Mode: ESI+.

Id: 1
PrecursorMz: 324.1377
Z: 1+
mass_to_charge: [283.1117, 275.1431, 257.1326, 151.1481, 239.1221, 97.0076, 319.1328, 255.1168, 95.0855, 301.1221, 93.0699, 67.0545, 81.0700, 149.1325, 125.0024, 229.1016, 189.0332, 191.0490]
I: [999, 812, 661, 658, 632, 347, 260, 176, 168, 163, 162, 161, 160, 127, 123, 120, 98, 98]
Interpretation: Fragments with one fitting formula: 151.1481 C11H19+, 149.1325 C11H17+, 95.0855 C7H11+, 93.0699 C7H9+, 81.0700 C6H9+, 67.0545 C5H7+. Retention 283 s.

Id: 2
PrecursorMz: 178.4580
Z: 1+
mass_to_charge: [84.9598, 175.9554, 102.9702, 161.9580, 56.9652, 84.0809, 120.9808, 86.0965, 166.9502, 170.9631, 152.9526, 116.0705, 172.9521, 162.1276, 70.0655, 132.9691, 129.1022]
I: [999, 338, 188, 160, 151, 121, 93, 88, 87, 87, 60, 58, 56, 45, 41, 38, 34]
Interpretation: Unknown. Retention 109 s.

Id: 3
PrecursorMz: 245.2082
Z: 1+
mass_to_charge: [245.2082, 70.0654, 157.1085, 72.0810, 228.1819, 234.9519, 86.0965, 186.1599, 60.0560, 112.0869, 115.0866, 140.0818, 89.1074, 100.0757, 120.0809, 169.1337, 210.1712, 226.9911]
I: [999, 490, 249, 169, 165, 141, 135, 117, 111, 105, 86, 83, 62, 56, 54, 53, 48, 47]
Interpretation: Ion formula probably C10H25N6O+. Retention 8 s.
Peak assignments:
- 70.0654: C4H8N+ (C6H17N5O lost)
- 72.0810: C4H10N+ (C6H15N5O lost)
- 86.0965: C5H12N+ (C5H13N5O lost)
- 89.1074: C4H13N2+ (C6H12N4O lost)
- 100.0757: C5H10NO+ (C5H15N5 lost)
- 112.0869: C5H10N3+ (C5H15N3O lost)
- 115.0866: C5H11N2O+ (C5H14N4 lost)
- 157.1085: C6H13N4O+ (C4H12N2 lost)
- 186.1599: C9H20N3O+ (CH5N3 lost)
- 210.1712: C10H20N5+ (H2O + NH3 lost)
- 228.1819: C10H22N5O+ (NH3 lost)
- 245.2082: precursor
Possible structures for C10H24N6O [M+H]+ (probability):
- CC(CN)CNC(=O)C(N)CCCN=C(N)N, p=12%
- N=C(N)NCCCC(N)C(=O)NCCCCN (in silico), p=5%
- other, p=83%

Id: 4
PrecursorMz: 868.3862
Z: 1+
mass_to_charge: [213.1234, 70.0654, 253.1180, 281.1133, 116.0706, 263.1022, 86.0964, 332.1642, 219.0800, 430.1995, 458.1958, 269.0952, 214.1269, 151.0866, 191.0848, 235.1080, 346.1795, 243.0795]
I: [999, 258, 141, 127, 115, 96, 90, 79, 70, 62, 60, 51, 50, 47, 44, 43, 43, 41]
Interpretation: Fragments with one fitting formula: 116.0706 C5H10NO2+, 86.0964 C5H12N+, 70.0654 C4H8N+. Commonly read as 70.0654 (proline immonium), though other structures fit. Retention 157 s.

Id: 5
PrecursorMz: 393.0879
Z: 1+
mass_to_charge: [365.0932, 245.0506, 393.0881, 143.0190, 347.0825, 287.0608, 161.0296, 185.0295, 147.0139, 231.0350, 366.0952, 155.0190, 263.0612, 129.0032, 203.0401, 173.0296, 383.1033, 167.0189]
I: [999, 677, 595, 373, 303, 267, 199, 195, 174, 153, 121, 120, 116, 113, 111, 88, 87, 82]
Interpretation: Precursor loses CO to 365.0932, CH2O2 to 347.0825, C6H10O5 to 231.0350. Retention 20 s.

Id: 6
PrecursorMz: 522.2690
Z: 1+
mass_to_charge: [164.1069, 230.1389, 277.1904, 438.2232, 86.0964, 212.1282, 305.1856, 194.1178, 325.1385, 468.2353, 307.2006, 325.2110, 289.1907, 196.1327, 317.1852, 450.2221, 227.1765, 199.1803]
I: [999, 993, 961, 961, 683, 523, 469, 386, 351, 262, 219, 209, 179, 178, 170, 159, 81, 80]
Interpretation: Fragments with one fitting formula: 86.0964 C5H12N+. Commonly read as 86.0964 (leucine or isoleucine immonium), though other structures fit. Retention 71 s.

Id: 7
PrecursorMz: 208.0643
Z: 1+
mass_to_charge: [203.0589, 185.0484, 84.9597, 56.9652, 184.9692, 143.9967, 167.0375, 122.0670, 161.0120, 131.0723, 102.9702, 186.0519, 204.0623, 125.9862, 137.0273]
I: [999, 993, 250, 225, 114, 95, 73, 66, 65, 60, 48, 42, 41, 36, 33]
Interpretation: Likely calcium adduct ion: CaC9H14NO2+. Retention 309 s.

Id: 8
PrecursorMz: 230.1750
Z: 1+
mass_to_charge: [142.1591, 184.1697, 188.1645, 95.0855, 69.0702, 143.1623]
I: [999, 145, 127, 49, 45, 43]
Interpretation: Likely 2-acetamidodecanoic acid, CCCCCCCCC(NC(C)=O)C(=O)O (C12H23NO3, [M+H]+). Retention 285 s.
Peak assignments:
- 69.0702: C5H9+ (C7H15NO3 lost)
- 95.0855: C7H11+ (C5H13NO3 lost)
- 142.1591: C9H20N+ (C3H4O3 lost)
- 184.1697: C11H22NO+ (CH2O2 lost)
- 188.1645: C10H22NO2+ (C2H2O lost)
Possible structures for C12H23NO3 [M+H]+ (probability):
- 2-acetamidodecanoic acid, CCCCCCCCC(NC(C)=O)C(=O)O, p=73%
- other, p=27%

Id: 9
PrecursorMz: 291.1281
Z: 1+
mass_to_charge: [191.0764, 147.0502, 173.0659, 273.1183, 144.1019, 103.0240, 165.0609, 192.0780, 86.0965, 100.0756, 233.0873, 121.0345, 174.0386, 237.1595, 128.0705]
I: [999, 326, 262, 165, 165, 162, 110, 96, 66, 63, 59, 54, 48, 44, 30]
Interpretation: Precursor loses H2O to 273.1183. Fragments with one fitting formula: 100.0756 C5H10NO+, 86.0965 C5H12N+. Retention 25 s.

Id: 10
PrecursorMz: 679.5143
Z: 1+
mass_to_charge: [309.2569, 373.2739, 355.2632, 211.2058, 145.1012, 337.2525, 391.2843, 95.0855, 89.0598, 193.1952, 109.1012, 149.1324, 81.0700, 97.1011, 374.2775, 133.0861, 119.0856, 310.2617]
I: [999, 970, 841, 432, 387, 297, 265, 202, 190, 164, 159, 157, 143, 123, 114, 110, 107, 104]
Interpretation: Tentative formulas, best first: C40H71O8+, score 0.82. The first would be C40H70O8 as [M+H]+. Assuming C40H71O8+: assigned ions: 391.2843 C24H39O4+, 373.2739 C24H37O3+, 355.2632 C24H35O2+, 337.2525 C24H33O+, 309.2569 C23H33+, 211.2058 C14H27O+, 193.1952 C14H25+, 149.1324 C11H17+, 145.1012 C11H13+, 119.0856 C9H11+, 109.1012 C8H13+, 97.1011 C7H13+, 95.0855 C7H11+, 81.0700 C6H9+. Retention 323 s.

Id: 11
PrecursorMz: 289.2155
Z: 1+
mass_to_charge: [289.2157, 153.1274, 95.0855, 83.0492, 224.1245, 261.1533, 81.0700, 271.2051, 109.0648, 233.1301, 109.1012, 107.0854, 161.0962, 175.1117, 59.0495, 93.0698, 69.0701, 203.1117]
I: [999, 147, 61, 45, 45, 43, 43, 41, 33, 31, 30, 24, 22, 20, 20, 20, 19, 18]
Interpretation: [M+H]+ of C19H28O2; a weak lead is Trestolone, CC1C=C2CC(=O)CCC2C2CCC3(C)C(O)CCC3C12 or something close to it. Retention 295 s.
Peak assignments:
- 59.0495: C3H7O+
- 69.0701: C5H9+
- 81.0700: C6H9+
- 83.0492: C5H7O+
- 93.0698: C7H9+ (C12H20O2 lost)
- 95.0855: C7H11+ (C12H18O2 lost)
- 107.0854: C8H11+ (C11H18O2 lost)
- 109.0648: C7H9O+ (C12H20O lost)
- 109.1012: C8H13+ (C11H16O2 lost)
- 153.1274: C10H17O+ (C9H12O lost)
- 161.0962: C11H13O+ (C8H16O lost)
- 175.1117: C12H15O+ (C7H14O lost)
- 271.2051: C19H27O+ (H2O lost)
- 289.2157: precursor
Possible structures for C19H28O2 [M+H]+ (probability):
- Trestolone, CC1C=C2CC(=O)CCC2C2CCC3(C)C(O)CCC3C12, p=25%
- Normethandrone, CC1(O)CCC2C3CCC4=CC(=O)CCC4C3CCC21C, p=18%
- other, p=57%

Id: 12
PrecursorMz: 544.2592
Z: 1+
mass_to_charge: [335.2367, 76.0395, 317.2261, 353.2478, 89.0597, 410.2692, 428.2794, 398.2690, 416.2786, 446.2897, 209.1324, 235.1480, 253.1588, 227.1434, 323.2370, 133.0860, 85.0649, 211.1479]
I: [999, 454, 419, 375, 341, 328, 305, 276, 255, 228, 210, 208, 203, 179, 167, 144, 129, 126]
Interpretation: Tentative formulas, best first: C26H44NO7P2+, score 0.09; C26H42NO9S+, score 0.09. Fragments with one fitting formula: 89.0597 C4H9O2+, 85.0649 C5H9O+, 76.0395 C2H6NO2+. Commonly read as 89.0597 (polyethylene glycol unit), though other structures fit. Retention 188 s.

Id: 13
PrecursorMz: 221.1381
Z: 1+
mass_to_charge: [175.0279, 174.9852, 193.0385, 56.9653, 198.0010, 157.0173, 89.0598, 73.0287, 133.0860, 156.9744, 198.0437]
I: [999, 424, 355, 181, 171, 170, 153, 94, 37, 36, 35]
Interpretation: Ion formula probably C10H21O5+. Much of the strong signal is not assigned to this ion. Retention 191 s.

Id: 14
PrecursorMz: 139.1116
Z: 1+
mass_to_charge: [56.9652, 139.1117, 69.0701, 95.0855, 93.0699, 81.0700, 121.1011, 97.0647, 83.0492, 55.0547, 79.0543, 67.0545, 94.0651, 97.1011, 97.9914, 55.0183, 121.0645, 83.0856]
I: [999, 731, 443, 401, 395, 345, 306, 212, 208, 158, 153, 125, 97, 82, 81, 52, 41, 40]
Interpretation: Composition C9H15O+; not identified further. Retention 339 s.
Peak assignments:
- 55.0183: C3H3O+ (C6H12 lost)
- 55.0547: C4H7+ (C5H8O lost)
- 67.0545: C5H7+ (C4H8O lost)
- 69.0701: C5H9+ (C4H6O lost)
- 79.0543: C6H7+ (C3H8O lost)
- 81.0700: C6H9+ (C3H6O lost)
- 83.0492: C5H7O+ (C4H8 lost)
- 83.0856: C6H11+ (C3H4O lost)
- 93.0699: C7H9+ (C2H6O lost)
- 95.0855: C7H11+ (C2H4O lost)
- 97.0647: C6H9O+ (C3H6 lost)
- 97.1011: C7H13+ (C2H2O lost)
- 121.1011: C9H13+ (H2O lost)
- 139.1117: precursor

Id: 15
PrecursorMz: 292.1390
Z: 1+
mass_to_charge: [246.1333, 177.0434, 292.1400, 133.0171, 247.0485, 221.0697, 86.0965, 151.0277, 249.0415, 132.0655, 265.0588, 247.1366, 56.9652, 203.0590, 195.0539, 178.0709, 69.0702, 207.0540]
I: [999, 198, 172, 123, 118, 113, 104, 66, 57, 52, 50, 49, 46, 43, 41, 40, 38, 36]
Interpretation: Ion formula probably C12H22NO7+. Retention 35 s.
Peak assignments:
- 86.0965: C5H12N+
- 132.0655: C5H10NO3+ (C7H12O4 lost)
- 246.1333: C11H20NO5+ (CH2O2 lost)
- 292.1400: precursor

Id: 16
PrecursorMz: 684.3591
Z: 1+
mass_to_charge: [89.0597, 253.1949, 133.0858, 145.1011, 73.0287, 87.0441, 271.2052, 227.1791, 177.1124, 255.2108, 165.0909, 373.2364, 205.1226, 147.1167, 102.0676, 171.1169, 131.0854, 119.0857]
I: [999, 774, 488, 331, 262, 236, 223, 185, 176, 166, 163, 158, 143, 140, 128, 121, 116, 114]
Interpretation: Tentative formulas, best first: C34H54NO13+, score 0.59. Assuming C34H54NO13+: fragments: 373.2364 C23H33O4+, 271.2052 C19H27O+, 255.2108 C19H27+, 253.1949 C19H25+, 227.1791 C17H23+, 205.1226 C13H17O2+, 177.1124 C8H17O4+, 171.1169 C13H15+, 165.0909 C10H13O2+, 147.1167 C11H15+, 145.1011 C11H13+, 131.0854 C10H11+, 119.0857 C9H11+, 89.0597 C4H9O2+, 87.0441 C4H7O2+, 73.0287 C3H5O2+. Retention 278 s.

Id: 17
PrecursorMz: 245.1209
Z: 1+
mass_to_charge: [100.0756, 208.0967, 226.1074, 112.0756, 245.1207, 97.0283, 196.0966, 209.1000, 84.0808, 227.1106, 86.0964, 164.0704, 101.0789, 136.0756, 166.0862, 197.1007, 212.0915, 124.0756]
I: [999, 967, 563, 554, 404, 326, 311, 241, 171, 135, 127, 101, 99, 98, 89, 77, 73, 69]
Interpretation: Fragments with one fitting formula: 97.0283 C5H5O2+. Retention 31 s.

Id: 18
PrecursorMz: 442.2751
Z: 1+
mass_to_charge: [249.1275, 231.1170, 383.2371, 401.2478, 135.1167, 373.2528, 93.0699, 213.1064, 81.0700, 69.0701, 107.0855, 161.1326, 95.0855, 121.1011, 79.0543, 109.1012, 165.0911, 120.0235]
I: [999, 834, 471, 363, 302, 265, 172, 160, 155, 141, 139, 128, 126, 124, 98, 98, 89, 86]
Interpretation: Tentative formulas, best first: C30H36NO2+, score 0.12. Fragments with one fitting formula: 161.1326 C12H17+, 135.1167 C10H15+, 121.1011 C9H13+, 109.1012 C8H13+, 107.0855 C8H11+, 95.0855 C7H11+, 93.0699 C7H9+, 81.0700 C6H9+, 79.0543 C6H7+, 69.0701 C5H9+. Retention 291 s.

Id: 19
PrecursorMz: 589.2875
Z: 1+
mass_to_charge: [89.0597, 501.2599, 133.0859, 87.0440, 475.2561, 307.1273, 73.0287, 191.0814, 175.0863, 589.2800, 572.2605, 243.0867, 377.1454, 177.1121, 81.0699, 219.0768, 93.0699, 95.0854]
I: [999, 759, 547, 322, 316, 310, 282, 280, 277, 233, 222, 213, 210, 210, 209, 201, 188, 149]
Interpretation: Tentative formulas, best first: C29H41N4O9+, score 0.19. Precursor loses NH3 to 572.2605. Fragments with one fitting formula: 95.0854 C7H11+, 93.0699 C7H9+, 89.0597 C4H9O2+, 87.0440 C4H7O2+, 81.0699 C6H9+, 73.0287 C3H5O2+. Commonly read as 89.0597 (polyethylene glycol unit), though other structures fit. Retention 299 s.

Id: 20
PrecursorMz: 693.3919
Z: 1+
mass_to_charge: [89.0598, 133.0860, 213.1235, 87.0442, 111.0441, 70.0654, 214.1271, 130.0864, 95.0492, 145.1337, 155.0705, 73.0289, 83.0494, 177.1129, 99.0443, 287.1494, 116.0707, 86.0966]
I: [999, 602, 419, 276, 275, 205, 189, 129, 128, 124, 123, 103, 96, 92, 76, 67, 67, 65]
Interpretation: Fragments with one fitting formula: 155.0705 C8H11O3+, 145.1337 C7H17N2O+, 130.0864 C6H12NO2+, 116.0707 C5H10NO2+, 111.0441 C6H7O2+, 99.0443 C5H7O2+, 95.0492 C6H7O+, 89.0598 C4H9O2+, 87.0442 C4H7O2+, 86.0966 C5H12N+, 83.0494 C5H7O+, 73.0289 C3H5O2+, 70.0654 C4H8N+. Commonly read as 89.0598 (polyethylene glycol unit), 70.0654 (proline immonium), though other structures fit. Retention 175 s.

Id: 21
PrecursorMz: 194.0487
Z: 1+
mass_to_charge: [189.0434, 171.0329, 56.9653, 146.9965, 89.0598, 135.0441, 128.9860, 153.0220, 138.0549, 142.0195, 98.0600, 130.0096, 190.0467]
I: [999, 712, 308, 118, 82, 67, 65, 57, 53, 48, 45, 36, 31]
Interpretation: Likely calcium adduct ion: CaC8H12NO2+. Retention 291 s.

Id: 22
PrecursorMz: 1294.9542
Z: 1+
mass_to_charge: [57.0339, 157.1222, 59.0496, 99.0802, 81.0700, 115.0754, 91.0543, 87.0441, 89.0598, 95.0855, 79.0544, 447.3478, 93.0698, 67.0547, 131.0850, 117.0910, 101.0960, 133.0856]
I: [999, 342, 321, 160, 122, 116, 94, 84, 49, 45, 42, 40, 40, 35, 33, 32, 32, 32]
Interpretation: Fragments with one fitting formula: 157.1222 C9H17O2+, 115.0754 C6H11O2+, 91.0543 C7H7+, 87.0441 C4H7O2+, 81.0700 C6H9+, 59.0496 C3H7O+, 57.0339 C3H5O+. Retention 535 s.

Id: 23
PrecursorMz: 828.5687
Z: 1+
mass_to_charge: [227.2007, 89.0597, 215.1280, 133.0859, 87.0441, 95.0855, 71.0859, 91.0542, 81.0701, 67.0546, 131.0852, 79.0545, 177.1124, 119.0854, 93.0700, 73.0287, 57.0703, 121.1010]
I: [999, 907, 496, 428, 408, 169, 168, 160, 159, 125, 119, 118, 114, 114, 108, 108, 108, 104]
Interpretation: C41H82NO15+; most likely C41H78O15 as [M+NH4]+. No structure assigned. Retention 441 s.
Peak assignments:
- 57.0703: C4H9+
- 67.0546: C5H7+
- 71.0859: C5H11+
- 73.0287: C3H5O2+
- 79.0545: C6H7+
- 81.0701: C6H9+
- 87.0441: C4H7O2+
- 89.0597: C4H9O2+
- 91.0542: C7H7+
- 93.0700: C7H9+
- 95.0855: C7H11+
- 119.0854: C9H11+
- 121.1010: C9H13+
- 131.0852: C10H11+
- 177.1124: C8H17O4+
- 215.1280: C11H19O4+
- 227.2007: C14H27O2+
Possible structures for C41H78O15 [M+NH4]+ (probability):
- CCCCCCCCCCCC(=O)OCCOCCOCCOCCOCCOCCOCCOCCOCCOCCOC(=O)CCCCCCCC(=O)O (in silico), p=15%
- other, p=85%

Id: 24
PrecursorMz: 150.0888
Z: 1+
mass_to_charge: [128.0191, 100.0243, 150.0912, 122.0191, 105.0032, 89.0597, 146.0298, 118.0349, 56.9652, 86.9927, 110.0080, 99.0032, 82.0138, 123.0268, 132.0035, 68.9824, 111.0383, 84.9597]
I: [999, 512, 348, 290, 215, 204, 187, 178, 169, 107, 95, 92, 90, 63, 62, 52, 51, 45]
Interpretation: Ion formula probably C9H12NO+. Much of the strong signal is not assigned to this ion. Retention 116 s.

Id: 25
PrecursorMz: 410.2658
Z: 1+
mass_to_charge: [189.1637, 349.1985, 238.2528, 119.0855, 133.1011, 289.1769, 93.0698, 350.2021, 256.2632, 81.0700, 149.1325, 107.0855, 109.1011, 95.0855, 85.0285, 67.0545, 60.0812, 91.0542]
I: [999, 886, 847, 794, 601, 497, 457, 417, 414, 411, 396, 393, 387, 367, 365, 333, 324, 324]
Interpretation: Tentative formulas, best first: C21H36N3O5+, score 0.10. Fragments with one fitting formula: 149.1325 C11H17+, 119.0855 C9H11+, 109.1011 C8H13+, 107.0855 C8H11+, 95.0855 C7H11+, 93.0698 C7H9+, 91.0542 C7H7+, 85.0285 C4H5O2+, 81.0700 C6H9+, 67.0545 C5H7+, 60.0812 C3H10N+. Commonly read as 91.0542 (benzyl or tropylium), 85.0285 (the acylcarnitine marker), though other structures fit. Retention 346 s.

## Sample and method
Organism or sample type: Homo sapiens
MS platform: Q Exactive
Study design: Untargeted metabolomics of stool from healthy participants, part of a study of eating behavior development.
Clinical group: healthy
Extract: ethanol-water (9:1)
Method: C18 RP-UHPLC, Q Exactive, positive mode
Material: stool
Dataset: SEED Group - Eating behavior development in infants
